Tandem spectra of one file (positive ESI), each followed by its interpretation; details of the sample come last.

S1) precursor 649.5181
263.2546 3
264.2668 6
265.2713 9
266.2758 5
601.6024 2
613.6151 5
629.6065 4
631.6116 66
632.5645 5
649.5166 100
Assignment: Composition C41H70NaO4+; not identified further. Another ion of the same compound would help confirm this. Retention time: 8.0 min.

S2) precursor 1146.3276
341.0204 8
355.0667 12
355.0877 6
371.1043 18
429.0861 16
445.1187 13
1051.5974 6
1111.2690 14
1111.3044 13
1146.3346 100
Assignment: Likely siloxane background ion. A better scan would help confirm this. Confidence 0.93. Retention time: 8.1 min.

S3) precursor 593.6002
59.0628 1
309.3266 11 C20H41N2+
310.3109 27 C20H40NO+
325.2741 2
327.3372 12 C20H43N2O+
575.5372 4
575.5848 2 C38H75N2O+
593.5975 100 C38H77N2O2+ (precursor)
Assignment: [M+H]+ of C38H76N2O2; a weak lead is CCCCCCCCCCCCCCCCCC(=O)NCCNC(=O)CCCCCCCCCCCCCCCCC or something close to it. Confidence 0.61. Retention time: 8.2 min.
Structure candidates for C38H76N2O2 [M+H]+, most likely first: CCCCCCCCCCCCCCCCCC(=O)NCCNC(=O)CCCCCCCCCCCCCCCCC, p=0.61; N-(2-aminoethyl)-N-octadecanoyloctadecanamide, CCCCCCCCCCCCCCCCCC(=O)N(CCN)C(=O)CCCCCCCCCCCCCCCCC, p=0.04; CC(C)CCCCCCCCCCCCCCC(=O)NCCNC(=O)CCCCCCCCCCCCCCC(C)C, p=0.04; none of these, p=0.31

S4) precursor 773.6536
264.2686 4 C18H34N+
614.6245 20 C42H80NO+
632.6322 79 C42H82NO2+
712.5981 3
755.6404 10 C44H88N2O5P+
773.6514 100 C44H90N2O6P+ (precursor)
Assignment: Tentatively the lipid PE-Cer 42:1;O2 (C44H89N2O6P, [M+H]+). Confidence 0.70. Retention time: 8.2 min.

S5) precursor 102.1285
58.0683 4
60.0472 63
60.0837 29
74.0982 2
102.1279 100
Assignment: Tentative composition C6H16N+. Retention time: 8.3 min.

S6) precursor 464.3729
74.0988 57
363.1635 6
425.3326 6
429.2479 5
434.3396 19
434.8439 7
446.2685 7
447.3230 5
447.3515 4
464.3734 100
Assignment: Tentative composition C28H50NO4+. Retention time: 8.3 min.

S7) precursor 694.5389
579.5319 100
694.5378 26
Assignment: Tentative composition C37H77NO8P+. A better scan would help confirm this. Retention time: 8.3 min.

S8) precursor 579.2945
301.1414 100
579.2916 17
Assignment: Tentative composition C32H44NaO8+. A better scan would help confirm this. Confidence 0.87. Retention time: 8.3 min.

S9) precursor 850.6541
184.0737 1 C7H15KNO2+
551.5027 7 C35H67O4+
577.5181 12 C37H69O4+
763.4545 1
815.6501 1
847.9231 1
847.9663 1
850.6543 100 C48H93KNO8+ (precursor)
Assignment: Probably HexCer 42:1;O2, C48H93NO8, as [M+K]+. Another ion of the same compound would help confirm this. Confidence 0.89. Retention time: 8.4 min.

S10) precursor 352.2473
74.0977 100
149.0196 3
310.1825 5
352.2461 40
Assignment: Tentative composition C20H34NO4+. A better scan would help confirm this. Retention time: 8.4 min.

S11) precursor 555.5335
285.2362 4
285.2488 3
313.2754 57 C19H37O3+
371.2234 4
488.4729 6
537.5252 100 C35H69O3+
538.5388 13
538.5658 4
555.5368 65 C35H71O4+ (precursor)
Assignment: Tentative composition C35H71O4+. Another ion of the same compound would help confirm this. Confidence 0.52. Retention time: 8.4 min.

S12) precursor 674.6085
315.2716 7
341.2866 4
388.2943 6
389.3013 27
391.3200 5 C25H43O3+
415.3217 9
417.3299 3
639.5701 25 C43H75O3+
657.5828 77 C43H77O4+
674.6106 100 C43H80NO4+ (precursor)
Assignment: Tentative composition C43H80NO4+. Retention time: 8.4 min.

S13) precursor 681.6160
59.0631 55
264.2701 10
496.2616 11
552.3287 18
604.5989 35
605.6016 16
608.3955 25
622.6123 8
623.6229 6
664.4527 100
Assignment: Composition C41H81N2O5+; not identified further. Another ion of the same compound would help confirm this. Retention time: 8.4 min.

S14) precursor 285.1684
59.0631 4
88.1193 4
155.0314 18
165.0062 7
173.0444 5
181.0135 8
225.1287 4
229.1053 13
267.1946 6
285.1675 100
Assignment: Precursor loses C4H8 to 229.1053. Retention time: 8.6 min.

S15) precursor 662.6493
264.2673 21 C18H34N+
278.2826 9 C19H36N+
282.2769 3
626.6221 10 C43H80NO+
644.6328 100 C43H82NO2+
662.6457 42 C43H84NO3+ (precursor)
Assignment: Tentatively the lipid Cer 43:2;O2 (C43H83NO3, [M+H]+). Confidence 0.58. Retention time: 8.7 min.

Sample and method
Organism or sample type: Mus musculus
This injection: method: QTOF positive mode; genotype: RAGE knockout; material: macrophages
Project: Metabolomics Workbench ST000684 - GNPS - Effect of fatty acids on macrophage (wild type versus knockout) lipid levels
